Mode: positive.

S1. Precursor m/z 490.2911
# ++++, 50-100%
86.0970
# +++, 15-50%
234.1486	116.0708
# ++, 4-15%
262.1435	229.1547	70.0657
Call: C26H40N3O6+; most likely C26H39N3O6 as [M+H]+. No structure assigned. Estimated probability 0.86. Elutes at 4.5 min.
Peak assignments: 70.0657: C4H8N+; 86.0970: C5H12N+; 116.0708: C5H10NO2+; 229.1547: C11H21N2O3+; 234.1486: C14H20NO2+; 262.1435: C15H20NO3+

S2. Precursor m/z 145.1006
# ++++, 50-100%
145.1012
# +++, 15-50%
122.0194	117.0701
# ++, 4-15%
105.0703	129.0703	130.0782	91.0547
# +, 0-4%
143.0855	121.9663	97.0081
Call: Composition C11H13+; not identified further. Estimated probability 1.00. Elutes at 4.5 min.
Possible structures for C11H14O [M+H-H2O]+ (probability): 4-methyl-1,2,3,4-tetrahydronaphthalen-1-ol, CC1CCC(O)c2ccccc21, p=0.04; 1-methyl-3,4-dihydro-2H-naphthalen-1-ol, CC1(O)CCCc2ccccc21, p=0.04; 2,2-dimethyl-1,3-dihydroinden-1-ol, CC1(C)Cc2ccccc2C1O, p=0.03; not listed, p=0.89
Peak assignments: 91.0547: C7H7+ (loss of C4H6); 105.0703: C8H9+ (loss of C3H4); 117.0701: C9H9+ (loss of C2H4); 129.0703: C10H9+ (loss of CH4); 130.0782: C10H10+•; 145.1012: C11H13+ (precursor)

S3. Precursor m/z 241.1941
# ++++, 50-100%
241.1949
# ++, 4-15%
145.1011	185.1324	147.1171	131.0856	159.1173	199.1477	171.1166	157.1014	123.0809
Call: C18H25+; most likely C18H28O2 as [M+H-2H2O]+. No structure assigned. Estimated probability 0.81. Elutes at 4.6 min.
Possible structures (probability): 19 norandrosterone, CC12CCC3C4CCC(O)CC4CCC3C1CCC2=O as [M+H-2H2O]+, p=0.21; CC1=C2CCC3C4=C(CCC3C2CC1)CC(O)CC4 as [M+H-H2O]+, p=0.08; CC12CCC3C4=C(CCCC4)CCC3C1CCC2=O as [M+H-H2O]+, p=0.03; not listed, p=0.68
Peak assignments: 131.0856: C10H11+ (loss of C8H14); 145.1011: C11H13+ (loss of C7H12); 147.1171: C11H15+ (loss of C7H10); 157.1014: C12H13+ (loss of C6H12); 159.1173: C12H15+ (loss of C6H10); 171.1166: C13H15+ (loss of C5H10); 185.1324: C14H17+ (loss of C4H8); 199.1477: C15H19+ (loss of C3H6); 241.1949: C18H25+ (precursor)

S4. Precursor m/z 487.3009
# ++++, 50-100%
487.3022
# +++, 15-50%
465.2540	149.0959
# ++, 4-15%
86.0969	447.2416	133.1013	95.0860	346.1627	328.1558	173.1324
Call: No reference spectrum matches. No formula scored well. By mass alone: 173.1324 C13H17+, 133.1013 C10H13+, 95.0860 C7H11+, 86.0969 C5H12N+. Elutes at 4.6 min.

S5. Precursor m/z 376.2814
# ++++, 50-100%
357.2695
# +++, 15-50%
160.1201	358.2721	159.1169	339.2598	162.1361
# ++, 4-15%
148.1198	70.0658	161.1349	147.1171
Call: Ion formula probably C23H38NO3+. Elutes at 4.6 min.

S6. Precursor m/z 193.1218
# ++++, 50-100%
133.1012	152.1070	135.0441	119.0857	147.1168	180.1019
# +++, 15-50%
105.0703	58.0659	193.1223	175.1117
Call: [M+H-H2O]+ of C12H18O3; a weak lead is Jasmonic acid, CCC=CCC1C(=O)CCC1CC(=O)O or something close to it. Estimated probability 0.60. Elutes at 4.6 min.
Possible structures for C12H18O3 [M+H-H2O]+ (probability): Jasmonic acid, CCC=CCC1C(=O)CCC1CC(=O)O, p=0.13; not listed, p=0.87
Peak assignments: 105.0703: C8H9+ (loss of C4H8O2); 119.0857: C9H11+ (loss of C3H6O2); 133.1012: C10H13+ (loss of C2H4O2); 135.0441: C8H7O2+ (loss of C4H10); 147.1168: C11H15+ (loss of CH2O2); 175.1117: C12H15O+ (loss of H2O); 193.1223: C12H17O2+ (precursor)

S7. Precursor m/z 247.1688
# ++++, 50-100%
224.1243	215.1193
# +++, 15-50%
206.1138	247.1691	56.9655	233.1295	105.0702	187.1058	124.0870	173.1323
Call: Composition C16H23O2+; not identified further. Much of the strong signal is not assigned to this ion. Elutes at 4.6 min.

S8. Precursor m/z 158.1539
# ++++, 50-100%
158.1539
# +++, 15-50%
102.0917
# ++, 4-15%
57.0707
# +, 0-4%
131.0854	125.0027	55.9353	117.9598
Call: C9H20NO+; most likely C9H19NO as [M+H]+. No structure assigned. This scan alone may not settle the call. Estimated probability 0.79. Elutes at 4.6 min.
Peak assignments: 57.0707: C4H9+ (loss of C5H11NO); 102.0917: C5H12NO+ (loss of C4H8); 158.1539: C9H20NO+ (precursor)

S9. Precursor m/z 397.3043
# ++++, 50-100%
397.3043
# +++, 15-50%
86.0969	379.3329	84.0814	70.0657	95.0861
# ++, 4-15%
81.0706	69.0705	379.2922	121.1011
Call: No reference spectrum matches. No formula scored well. By mass alone: 121.1011 C9H13+, 95.0861 C7H11+, 86.0969 C5H12N+, 84.0814 C5H10N+, 81.0706 C6H9+, 70.0657 C4H8N+, 69.0705 C5H9+. Elutes at 4.7 min.

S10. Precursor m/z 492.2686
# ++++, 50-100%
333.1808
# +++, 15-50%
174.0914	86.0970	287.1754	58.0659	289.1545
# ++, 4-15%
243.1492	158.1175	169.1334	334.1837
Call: Ion formula probably C25H38N3O7+. Estimated probability 0.52. Elutes at 4.7 min.
Peak assignments: 58.0659: C3H8N+; 86.0970: C5H12N+; 158.1175: C8H16NO2+; 169.1334: C9H17N2O+; 174.0914: C11H12NO+; 243.1492: C15H19N2O+; 287.1754: C17H23N2O2+; 289.1545: C16H21N2O3+; 333.1808: C18H25N2O4+ (loss of C7H13NO3)

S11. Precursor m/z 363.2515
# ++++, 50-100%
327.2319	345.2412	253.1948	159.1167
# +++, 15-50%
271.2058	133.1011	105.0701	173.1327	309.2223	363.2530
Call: C22H35O4+; most likely C22H34O4 as [M+H]+. No structure assigned. Class: Steroids and steroid derivatives. Estimated probability 0.84. Elutes at 4.7 min.
Possible structures (probability): Dinorhyocholic acid, CC(C(=O)O)C1CCC2C3C(O)C(O)C4CC(O)CCC4(C)C3CCC12C as [M+H-H2O]+, p=0.12; CC1C(=O)OC2CC3C4CCC5CC(O)C(O)CC5(C)C4CCC3(C)C21 as [M+H]+, p=0.09; CC(C(=O)O)C1CCC2C3CCC4CC(O)CCC4(C)C3C(=O)CC12C as [M+H]+, p=0.08; Dinoravicholic acid, CC(C(=O)O)C1C(O)CC2C3C(O)CC4CC(O)CCC4(C)C3CCC21C as [M+H-H2O]+, p=0.07; not listed, p=0.64
Peak assignments: 105.0701: C8H9+; 133.1011: C10H13+; 159.1167: C12H15+; 173.1327: C13H17+ (loss of C9H18O4); 253.1948: C19H25+ (loss of C3H10O4); 271.2058: C19H27O+ (loss of C3H8O3); 309.2223: C22H29O+ (loss of 3 H2O); 327.2319: C22H31O2+ (loss of 2 H2O); 363.2530: C22H35O4+ (precursor)

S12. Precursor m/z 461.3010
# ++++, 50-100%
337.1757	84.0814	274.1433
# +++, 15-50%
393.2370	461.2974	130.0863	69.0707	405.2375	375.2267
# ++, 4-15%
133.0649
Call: C26H41N2O5+; most likely C26H40N2O5 as [M+H]+. No structure assigned. Estimated probability 0.88. Elutes at 4.7 min.
Peak assignments: 69.0707: C5H9+; 84.0814: C5H10N+; 130.0863: C6H12NO2+; 133.0649: C9H9O+; 274.1433: C16H20NO3+ (loss of C10H21NO2); 337.1757: C17H25N2O5+ (loss of C9H16); 405.2375: C22H33N2O5+ (loss of C4H8); 461.2974: C26H41N2O5+ (precursor)

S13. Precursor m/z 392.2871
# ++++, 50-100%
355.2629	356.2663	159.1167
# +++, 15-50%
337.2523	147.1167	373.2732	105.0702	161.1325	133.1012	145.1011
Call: C24H39O4+; most likely C24H38O4 as [M+H]+. No structure assigned. What was isolated is the M+1 isotope of that ion. Estimated probability 0.76. Elutes at 4.7 min.

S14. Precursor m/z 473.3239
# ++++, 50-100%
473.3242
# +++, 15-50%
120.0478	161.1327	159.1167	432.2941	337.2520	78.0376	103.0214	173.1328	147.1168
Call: Ion formula probably C29H45O5+. This scan alone may not settle the call. Estimated probability 0.88. Elutes at 4.8 min.
Peak assignments: 147.1168: C11H15+; 159.1167: C12H15+; 161.1327: C12H17+; 173.1328: C13H17+; 337.2520: C24H33O+ (loss of C5H12O4); 473.3242: C29H45O5+ (precursor)

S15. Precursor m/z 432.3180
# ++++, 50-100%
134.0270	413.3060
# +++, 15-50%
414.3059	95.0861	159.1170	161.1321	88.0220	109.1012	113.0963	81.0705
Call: Composition C27H43O4+; not identified further. What was isolated is the M+1 isotope of that ion. Estimated probability 0.95. Elutes at 4.8 min.

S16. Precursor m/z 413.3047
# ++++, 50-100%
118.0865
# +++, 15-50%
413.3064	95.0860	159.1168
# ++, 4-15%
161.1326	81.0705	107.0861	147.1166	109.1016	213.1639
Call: Composition C27H41O3+; not identified further. Estimated probability 0.91. Elutes at 4.8 min.
Possible structures (probability): Calcipotriol, C=C1C(=CC=C2CCCC3(C)C2CCC3C(C)C=CC(O)C2CC2)CC(O)CC1O as [M+H]+, p=0.07; CC(CCC(O)C(C)C(=O)O)C1CCC2C3C(O)C=C4CC(O)CCC4(C)C3CCC12C as [M+H-2H2O]+, p=0.03; not listed, p=0.90
Peak assignments: 81.0705: C6H9+; 95.0860: C7H11+; 107.0861: C8H11+; 109.1016: C8H13+; 147.1166: C11H15+; 159.1168: C12H15+; 161.1326: C12H17+; 213.1639: C16H21+; 413.3064: C27H41O3+ (precursor)

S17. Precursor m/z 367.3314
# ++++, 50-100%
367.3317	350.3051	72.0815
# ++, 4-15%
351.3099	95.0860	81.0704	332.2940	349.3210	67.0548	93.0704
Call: Tentatively the lipid FA 18:2;O amide of putrescine (C22H42N2O2, [M+H]+). Estimated probability 0.71. Elutes at 4.9 min.
Peak assignments: 67.0548: C5H7+; 72.0815: C4H10N+; 81.0704: C6H9+; 93.0704: C7H9+; 95.0860: C7H11+; 332.2940: C22H38NO+ (loss of H2O + NH3); 349.3210: C22H41N2O+ (loss of H2O); 350.3051: C22H40NO2+ (loss of NH3); 367.3317: C22H43N2O2+ (precursor)

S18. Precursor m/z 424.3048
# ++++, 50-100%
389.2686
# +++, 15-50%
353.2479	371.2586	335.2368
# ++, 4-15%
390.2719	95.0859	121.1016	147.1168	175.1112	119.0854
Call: [M+NH4]+ of C24H38O5; probably CC(CCC(=O)O)C1CCC2C3C(=O)C(O)C4CC(O)CCC4(C)C3CCC12C or a near isomer. Class: Steroids and steroid derivatives. Estimated probability 0.74. Elutes at 4.9 min.
Possible structures for C24H38O5 [M+NH4]+ (probability): CC(CCC(=O)O)C1CCC2C3C(=O)C(O)C4CC(O)CCC4(C)C3CCC12C, p=0.14; not listed, p=0.86
Peak assignments: 95.0859: C7H11+; 119.0854: C9H11+; 121.1016: C9H13+; 147.1168: C11H15+; 175.1112: C12H15O+; 335.2368: C24H31O+ (loss of H11NO4); 353.2479: C24H33O2+ (loss of H9NO3); 371.2586: C24H35O3+ (loss of 2 H2O + NH3); 389.2686: C24H37O4+ (loss of H2O + NH3)

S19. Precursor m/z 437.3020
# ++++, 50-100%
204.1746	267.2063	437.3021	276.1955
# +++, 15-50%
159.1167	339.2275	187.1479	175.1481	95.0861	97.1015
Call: Ion formula probably C24H41N2O5+. Estimated probability 0.64. Elutes at 4.9 min.
Peak assignments: 95.0861: C7H11+; 97.1015: C7H13+; 159.1167: C12H15+; 175.1481: C13H19+; 187.1479: C14H19+; 204.1746: C14H22N+; 267.2063: C15H27N2O2+ (loss of C9H14O3); 276.1955: C17H26NO2+ (loss of C7H15NO3); 339.2275: C18H31N2O4+ (loss of C6H10O); 437.3021: C24H41N2O5+ (precursor)

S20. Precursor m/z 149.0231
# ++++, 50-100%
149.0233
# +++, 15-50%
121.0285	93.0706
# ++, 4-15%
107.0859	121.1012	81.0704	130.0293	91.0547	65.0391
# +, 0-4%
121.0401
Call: Composition C8H5O3+; not identified further. Elutes at 5.0 min.

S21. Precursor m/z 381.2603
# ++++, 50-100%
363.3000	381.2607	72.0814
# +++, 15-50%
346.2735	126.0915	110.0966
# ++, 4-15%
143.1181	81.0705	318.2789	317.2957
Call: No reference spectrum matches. No formula scored well. By mass alone: 143.1181 C7H15N2O+, 126.0915 C7H12NO+, 110.0966 C7H12N+, 81.0705 C6H9+, 72.0814 C4H10N+. Elutes at 5.0 min.

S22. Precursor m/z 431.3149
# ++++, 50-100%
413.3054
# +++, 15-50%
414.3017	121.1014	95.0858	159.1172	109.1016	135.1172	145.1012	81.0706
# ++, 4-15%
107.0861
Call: C27H43O4+; most likely C27H46O6 as [M+H-2H2O]+. No structure assigned. Class: Steroids and steroid derivatives. Estimated probability 0.71. Elutes at 5.0 min.
Possible structures (probability): CC(CCCC(C)(O)C(=O)O)C1CCC2C3C(O)CC4CC(O)CCC4(C)C3CC(O)C12C as [M+H-2H2O]+, p=0.12; CC(=CCCC(C)C1CCC2C3C(O)CC4CC(O)CCC4(C)C3CC(O)C12C)C(=O)O as [M+H-H2O]+, p=0.04; CC(CCC(O)C(C)C(=O)O)C1CCC2C3C(O)CC4CC(O)CCC4(C)C3CC(O)C12C as [M+H-2H2O]+, p=0.03; not listed, p=0.81
Peak assignments: 81.0706: C6H9+; 95.0858: C7H11+; 107.0861: C8H11+; 109.1016: C8H13+; 121.1014: C9H13+; 135.1172: C10H15+; 145.1012: C11H13+; 159.1172: C12H15+; 413.3054: C27H41O3+ (loss of H2O)

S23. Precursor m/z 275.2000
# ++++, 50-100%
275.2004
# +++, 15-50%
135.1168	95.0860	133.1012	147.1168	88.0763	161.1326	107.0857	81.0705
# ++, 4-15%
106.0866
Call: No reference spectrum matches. No formula scored well. By mass alone: 161.1326 C12H17+, 147.1168 C11H15+, 135.1168 C10H15+, 133.1012 C10H13+, 107.0857 C8H11+, 95.0860 C7H11+, 81.0705 C6H9+. Elutes at 5.1 min.

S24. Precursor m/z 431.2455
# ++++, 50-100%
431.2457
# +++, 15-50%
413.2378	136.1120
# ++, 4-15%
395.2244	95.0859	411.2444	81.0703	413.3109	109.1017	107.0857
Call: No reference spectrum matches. Ranked ion formulas (unconfirmed): C25H36ClN2O2+, score 0.73. Top candidate: [M+H]+ of C25H35ClN2O2. Assuming C25H36ClN2O2+: assigned ions: 413.2378 C25H34ClN2O+, 395.2244 C25H32ClN2+, 136.1120 C9H14N+, 109.1017 C8H13+, 107.0857 C8H11+, 95.0859 C7H11+, 81.0703 C6H9+. Losses from the precursor: 2 H2O to 395.2244. Elutes at 5.1 min.

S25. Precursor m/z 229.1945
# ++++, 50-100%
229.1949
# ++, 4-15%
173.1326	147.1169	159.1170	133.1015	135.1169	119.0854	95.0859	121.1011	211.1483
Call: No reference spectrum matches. No formula scored well. Losses from the precursor: C4H8 to 173.1326. By mass alone: 173.1326 C13H17+, 159.1170 C12H15+, 147.1169 C11H15+, 135.1169 C10H15+, 133.1015 C10H13+, 121.1011 C9H13+, 119.0854 C9H11+, 95.0859 C7H11+. Elutes at 5.1 min.

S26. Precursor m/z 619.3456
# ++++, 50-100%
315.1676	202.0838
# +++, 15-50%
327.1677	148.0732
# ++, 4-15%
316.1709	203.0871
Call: [M+Na]+ of C33H48N4O6, probably Stercobilinogen, CCC1C(=O)NC(Cc2[nH]c(Cc3[nH]c(CC4NC(=O)C(C)C4CC)c(C)c3CCC(=O)O)c(CCC(=O)O)c2C)C1C. Estimated probability 0.77. Elutes at 5.2 min.
Possible structures for C33H48N4O6 [M+Na]+ (probability): Stercobilinogen, CCC1C(=O)NC(Cc2[nH]c(Cc3[nH]c(CC4NC(=O)C(C)C4CC)c(C)c3CCC(=O)O)c(CCC(=O)O)c2C)C1C, p=0.77; not listed, p=0.23
Peak assignments: 148.0732: C7H11NNaO+; 202.0838: C10H13NNaO2+

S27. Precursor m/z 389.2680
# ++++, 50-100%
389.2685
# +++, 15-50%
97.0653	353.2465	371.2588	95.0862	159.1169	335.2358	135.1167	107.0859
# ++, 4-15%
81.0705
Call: [M+H]+ of C24H36O4; probably 7alpha-hydroxy-3-oxochol-4-en-24-oate, CC(CCC(=O)O)C1CCC2C3C(O)CC4=CC(=O)CCC4(C)C3CCC12C or a near isomer. Estimated probability 0.80. Elutes at 5.2 min.
Possible structures for C24H36O4 [M+H]+ (probability): 7alpha-hydroxy-3-oxochol-4-en-24-oate, CC(CCC(=O)O)C1CCC2C3C(O)CC4=CC(=O)CCC4(C)C3CCC12C, p=0.43; 6beta-Hydroxy-3-oxochol-4-en-24-oic Acid, CC(CCC(=O)O)C1CCC2C3CC(O)C4=CC(=O)CCC4(C)C3CCC12C, p=0.05; CC(CCC(=O)O)C1CCC2C3CCC4=CC(=O)CCC4(C)C3(O)CCC12C, p=0.04; not listed, p=0.48
Peak assignments: 81.0705: C6H9+; 95.0862: C7H11+; 97.0653: C6H9O+; 107.0859: C8H11+; 135.1167: C10H15+; 159.1169: C12H15+; 371.2588: C24H35O3+ (loss of H2O); 389.2685: C24H37O4+ (precursor)

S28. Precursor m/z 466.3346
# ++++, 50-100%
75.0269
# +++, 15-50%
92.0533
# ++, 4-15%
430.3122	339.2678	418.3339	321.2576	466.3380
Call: [M+H]+ of C27H47NO3S; a weak lead is CSCCNC(=O)CCC(C)C1CCC2C3CCC4CC(O)CCC4(C)C3CC(O)C12C or something close to it. Estimated probability 0.52. Elutes at 5.2 min.
Possible structures for C27H47NO3S [M+H]+ (probability): CSCCNC(=O)CCC(C)C1CCC2C3CCC4CC(O)CCC4(C)C3CC(O)C12C, p=0.31; CSCCNC(=O)CCC(C)C1CCC2C3C(O)CC4CC(O)CCC4(C)C3CCC12C, p=0.19; not listed, p=0.50
Peak assignments: 75.0269: C3H7S+; 92.0533: C3H10NS+; 321.2576: C24H33+ (loss of C3H15NO3S); 339.2678: C24H35O+ (loss of C3H13NO2S); 418.3339: C26H44NO3+ (loss of CH4S); 466.3380: C27H48NO3S+ (precursor)

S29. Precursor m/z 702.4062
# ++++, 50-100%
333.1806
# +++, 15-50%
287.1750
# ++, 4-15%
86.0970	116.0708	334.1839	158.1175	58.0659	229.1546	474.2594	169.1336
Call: C36H56N5O9+; most likely C36H55N5O9 as [M+H]+. No structure assigned. This scan alone may not settle the call. Estimated probability 0.71. Elutes at 5.4 min.
Peak assignments: 58.0659: C3H8N+; 86.0970: C5H12N+; 116.0708: C5H10NO2+; 158.1175: C8H16NO2+; 169.1336: C9H17N2O+; 229.1546: C11H21N2O3+; 287.1750: C17H23N2O2+; 333.1806: C18H25N2O4+; 474.2594: C25H36N3O6+

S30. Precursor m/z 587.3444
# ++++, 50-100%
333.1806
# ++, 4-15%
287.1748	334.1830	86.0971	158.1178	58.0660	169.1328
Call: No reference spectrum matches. No formula scored well. By mass alone: 158.1178 C8H16NO2+, 86.0971 C5H12N+. Elutes at 5.4 min.

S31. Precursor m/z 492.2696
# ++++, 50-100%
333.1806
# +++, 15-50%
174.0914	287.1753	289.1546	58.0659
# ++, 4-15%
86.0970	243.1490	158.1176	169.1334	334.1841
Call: Ion formula probably C25H38N3O7+. Estimated probability 0.52. Elutes at 5.4 min.
Peak assignments: 58.0659: C3H8N+; 86.0970: C5H12N+; 158.1176: C8H16NO2+; 169.1334: C9H17N2O+; 174.0914: C11H12NO+; 243.1490: C15H19N2O+; 287.1753: C17H23N2O2+; 289.1546: C16H21N2O3+; 333.1806: C18H25N2O4+ (loss of C7H13NO3)

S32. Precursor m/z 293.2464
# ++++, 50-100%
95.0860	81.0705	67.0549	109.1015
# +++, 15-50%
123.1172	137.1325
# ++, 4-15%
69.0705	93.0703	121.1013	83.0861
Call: Tentatively the lipid FA 18:3 methyl ester (C19H32O2, [M+H]+). Estimated probability 0.59. Elutes at 5.4 min.
Peak assignments: 67.0549: C5H7+; 69.0705: C5H9+; 81.0705: C6H9+; 83.0861: C6H11+; 93.0703: C7H9+; 95.0860: C7H11+ (loss of C12H22O2); 109.1015: C8H13+ (loss of C11H20O2); 121.1013: C9H13+ (loss of C10H20O2); 123.1172: C9H15+ (loss of C10H18O2); 137.1325: C10H17+ (loss of C9H16O2)

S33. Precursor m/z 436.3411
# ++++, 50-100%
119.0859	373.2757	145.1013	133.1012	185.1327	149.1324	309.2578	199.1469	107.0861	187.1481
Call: C26H46NO4+; most likely C26H42O4 as [M+NH4]+. No structure assigned. Estimated probability 0.85. Elutes at 5.4 min.
Possible structures for C26H42O4 [M+NH4]+ (probability): CCOC(=O)CCC(C)C1CCC2C3CCC4CC(O)CCC4(C)C3CC(=O)C12C (in silico), p=0.17; CC=C1C(O)C2C(CCC3(C)C(C(C)CCC(=O)O)CCC23)C2(C)CCC(O)CC12, p=0.10; COC(=O)CCC(C)C1CCC2C3CCC4CC(OC)CCC4(C)C3CC(=O)C12C, p=0.07; not listed, p=0.66
Peak assignments: 107.0861: C8H11+; 119.0859: C9H11+; 133.1012: C10H13+; 145.1013: C11H13+; 149.1324: C11H17+; 185.1327: C14H17+; 187.1481: C14H19+; 309.2578: C23H33+ (loss of C3H13NO4); 373.2757: C24H37O3+ (loss of C2H9NO)

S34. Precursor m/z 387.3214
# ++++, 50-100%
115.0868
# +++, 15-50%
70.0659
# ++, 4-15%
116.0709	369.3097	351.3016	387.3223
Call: [M+H]+ of C21H42N2O4; a weak lead is 3-hydroxyhexadecanoyl ornithine, CCCCCCCCCCCCCC(O)CC(=O)NC(CCCN)C(=O)O or something close to it. Class: Carboxylic acids and derivatives. Estimated probability 0.56. Elutes at 5.5 min.
Possible structures for C21H42N2O4 [M+H]+ (probability): 3-hydroxyhexadecanoyl ornithine, CCCCCCCCCCCCCC(O)CC(=O)NC(CCCN)C(=O)O, p=0.56; not listed, p=0.44
Peak assignments: 70.0659: C4H8N+; 115.0868: C5H11N2O+; 116.0709: C5H10NO2+; 351.3016: C21H39N2O2+ (loss of 2 H2O); 387.3223: C21H43N2O4+ (precursor)

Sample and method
Source: Rattus norvegicus
Instrument: Q Exactive
Sample: strain: Sprague Dawley; material: feces; extract: methanol-water methanol-water (1:1); method: C18 reverse phase, positive mode, Q Exactive; treatment: prebiotic diet (GOS and polydextrose); time: time point 1; latitude and longitude as deposited: 42.06 N, 87.67 W
Study: ONR Primary - Stool and Plasma
Keywords: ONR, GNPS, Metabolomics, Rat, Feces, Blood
